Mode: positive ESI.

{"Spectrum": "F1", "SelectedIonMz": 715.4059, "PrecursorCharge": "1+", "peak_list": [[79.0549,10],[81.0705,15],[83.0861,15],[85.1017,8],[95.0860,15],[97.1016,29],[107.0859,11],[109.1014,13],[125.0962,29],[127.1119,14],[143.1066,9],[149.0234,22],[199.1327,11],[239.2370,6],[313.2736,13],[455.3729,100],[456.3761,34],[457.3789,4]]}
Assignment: Candidate ion formulas, none certain: C40H59O11+, score 0.57. Top candidate: [M+H]+ of C40H58O11. If C40H59O11+: fragments: 455.3729 C27H51O5+, 313.2736 C19H37O3+, 239.2370 C16H31O+, 199.1327 C11H19O3+, 143.1066 C8H15O2+, 127.1119 C8H15O+, 109.1014 C8H13+, 107.0859 C8H11+, 97.1016 C7H13+, 95.0860 C7H11+, 85.1017 C6H13+, 83.0861 C6H11+, 81.0705 C6H9+, 79.0549 C6H7+. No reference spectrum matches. Elutes at 5.4 min.

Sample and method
Organism listed for the study: Bike
MS platform: Q Exactive
Study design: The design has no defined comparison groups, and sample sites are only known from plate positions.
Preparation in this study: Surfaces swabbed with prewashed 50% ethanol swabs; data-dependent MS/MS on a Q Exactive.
Run details: setting: bike and helmet surfaces; material: swab of bike, helmet or lock surface; extract: 50% ethanol swab
Dataset: Wide MS Course Human Habitat Group 1
